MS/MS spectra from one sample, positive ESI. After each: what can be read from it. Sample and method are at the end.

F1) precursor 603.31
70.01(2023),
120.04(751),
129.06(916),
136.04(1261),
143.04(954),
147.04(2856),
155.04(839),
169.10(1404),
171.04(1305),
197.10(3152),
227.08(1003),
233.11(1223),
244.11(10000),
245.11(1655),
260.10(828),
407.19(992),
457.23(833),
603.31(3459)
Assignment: Best ion formula, uncertain: C29H43N6O8+. This spectrum alone may not be enough to confirm it. tR 150 s.
Candidates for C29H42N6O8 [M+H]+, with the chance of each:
  0.39 CC(C)C(N)C(=O)N1CCCC1C(=O)NC(Cc1ccc(O)cc1)C(=O)N1CCCC1C(=O)NC(CCC(N)=O)C(=O)O
  0.61 none of these

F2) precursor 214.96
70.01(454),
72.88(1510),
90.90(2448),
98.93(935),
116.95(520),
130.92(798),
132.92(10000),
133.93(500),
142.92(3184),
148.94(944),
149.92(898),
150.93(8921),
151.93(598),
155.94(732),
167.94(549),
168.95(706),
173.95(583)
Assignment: Reads as inorganic or metal-containing ion. A better scan would help confirm this. tR 151 s.

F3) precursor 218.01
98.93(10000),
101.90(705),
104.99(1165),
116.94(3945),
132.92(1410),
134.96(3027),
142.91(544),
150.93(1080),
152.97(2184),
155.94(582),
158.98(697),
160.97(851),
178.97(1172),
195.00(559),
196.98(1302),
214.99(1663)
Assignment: Reads as inorganic or metal-containing ion. A better scan would help confirm this. tR 211 s.

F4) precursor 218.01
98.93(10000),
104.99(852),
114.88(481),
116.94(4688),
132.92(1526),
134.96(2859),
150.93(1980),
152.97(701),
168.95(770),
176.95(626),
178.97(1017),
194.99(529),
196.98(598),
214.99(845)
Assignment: Reads as inorganic or metal-containing ion. A better scan would help confirm this. tR 213 s.

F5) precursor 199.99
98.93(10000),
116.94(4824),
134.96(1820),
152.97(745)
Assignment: Reads as inorganic or metal-containing ion. A better scan would help confirm this. tR 230 s.

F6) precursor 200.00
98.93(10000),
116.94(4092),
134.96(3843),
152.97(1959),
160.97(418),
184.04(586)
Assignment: Reads as inorganic or metal-containing ion. A better scan would help confirm this. tR 231 s.

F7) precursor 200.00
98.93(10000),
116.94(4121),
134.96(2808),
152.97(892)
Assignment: Reads as inorganic or metal-containing ion. A better scan would help confirm this. tR 234 s.

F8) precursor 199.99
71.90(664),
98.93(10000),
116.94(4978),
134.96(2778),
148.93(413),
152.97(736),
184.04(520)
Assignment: Reads as inorganic or metal-containing ion. A better scan would help confirm this. tR 237 s.

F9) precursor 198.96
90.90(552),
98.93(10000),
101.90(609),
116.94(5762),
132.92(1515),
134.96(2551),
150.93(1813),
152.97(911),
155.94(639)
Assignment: Reads as inorganic or metal-containing ion. A better scan would help confirm this. tR 268 s.

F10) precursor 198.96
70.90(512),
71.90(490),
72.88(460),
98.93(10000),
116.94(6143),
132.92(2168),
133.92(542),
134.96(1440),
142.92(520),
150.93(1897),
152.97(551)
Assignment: Reads as inorganic or metal-containing ion. A better scan would help confirm this. tR 273 s.

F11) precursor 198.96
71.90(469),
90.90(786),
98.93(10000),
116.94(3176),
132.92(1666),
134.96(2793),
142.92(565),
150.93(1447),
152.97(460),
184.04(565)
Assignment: Reads as inorganic or metal-containing ion. A better scan would help confirm this. tR 275 s.

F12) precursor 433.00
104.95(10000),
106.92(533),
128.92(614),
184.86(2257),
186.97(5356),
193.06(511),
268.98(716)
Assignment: Reads as inorganic or metal-containing ion. A better scan would help confirm this. tR 346 s.

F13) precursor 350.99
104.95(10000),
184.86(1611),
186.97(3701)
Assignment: Reads as inorganic or metal-containing ion. A better scan would help confirm this. tR 352 s.

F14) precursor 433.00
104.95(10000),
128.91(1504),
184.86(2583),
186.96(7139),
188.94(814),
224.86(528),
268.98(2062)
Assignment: Reads as inorganic or metal-containing ion. A better scan would help confirm this. tR 354 s.

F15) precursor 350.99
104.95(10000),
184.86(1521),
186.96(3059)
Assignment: Reads as inorganic or metal-containing ion. A better scan would help confirm this. tR 356 s.

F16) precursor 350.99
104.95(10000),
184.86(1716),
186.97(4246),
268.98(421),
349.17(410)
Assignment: Reads as inorganic or metal-containing ion. A better scan would help confirm this. tR 360 s.

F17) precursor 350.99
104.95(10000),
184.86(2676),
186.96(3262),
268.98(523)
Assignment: Reads as inorganic or metal-containing ion. A better scan would help confirm this. tR 362 s.

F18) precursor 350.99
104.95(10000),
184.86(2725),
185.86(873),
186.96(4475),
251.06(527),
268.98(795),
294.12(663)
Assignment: Reads as inorganic or metal-containing ion. A better scan would help confirm this. tR 369 s.

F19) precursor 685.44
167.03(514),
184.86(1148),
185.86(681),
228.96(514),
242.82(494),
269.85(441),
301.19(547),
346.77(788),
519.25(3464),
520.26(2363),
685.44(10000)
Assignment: Composition C42H63NaO4P+; not identified further. Another ion of the same compound would help confirm this. tR 376 s.

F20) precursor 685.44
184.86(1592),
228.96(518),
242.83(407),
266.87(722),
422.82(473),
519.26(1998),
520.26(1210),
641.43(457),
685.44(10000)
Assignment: Composition C42H63NaO4P+; not identified further. Another ion of the same compound would help confirm this. tR 377 s.

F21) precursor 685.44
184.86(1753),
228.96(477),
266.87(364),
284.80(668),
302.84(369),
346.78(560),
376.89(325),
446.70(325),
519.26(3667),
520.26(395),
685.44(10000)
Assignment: Composition C42H63NaO4P+; not identified further. Another ion of the same compound would help confirm this. tR 381 s.

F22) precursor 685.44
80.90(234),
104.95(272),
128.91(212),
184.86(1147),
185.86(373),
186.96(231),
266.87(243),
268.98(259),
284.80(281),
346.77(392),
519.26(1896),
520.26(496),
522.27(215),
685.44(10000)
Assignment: Composition C42H63NaO4P+; not identified further. Another ion of the same compound would help confirm this. tR 383 s.

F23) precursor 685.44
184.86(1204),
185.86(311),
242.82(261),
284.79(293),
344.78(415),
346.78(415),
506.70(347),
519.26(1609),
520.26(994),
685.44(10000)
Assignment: Composition C42H63NaO4P+; not identified further. Another ion of the same compound would help confirm this. tR 385 s.

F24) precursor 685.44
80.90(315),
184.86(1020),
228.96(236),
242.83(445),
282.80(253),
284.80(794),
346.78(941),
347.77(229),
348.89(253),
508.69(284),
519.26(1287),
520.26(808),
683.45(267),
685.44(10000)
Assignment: Composition C42H63NaO4P+; not identified further. Another ion of the same compound would help confirm this. tR 386 s.

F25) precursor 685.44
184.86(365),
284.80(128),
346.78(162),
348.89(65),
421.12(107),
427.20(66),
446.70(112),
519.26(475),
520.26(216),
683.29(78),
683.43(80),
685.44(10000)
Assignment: Composition C42H63NaO4P+; not identified further. Another ion of the same compound would help confirm this. tR 411 s.

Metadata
Organism or sample type: Bifidobacterium longum subsp. infantis
MS platform: impact HD
Strain: ATCC 15697
Extract: 50% methanol-water
Treatment: chemical mixture
Setting: anaerobic
Medium: diluted BHI
Time: 48 h
Dataset: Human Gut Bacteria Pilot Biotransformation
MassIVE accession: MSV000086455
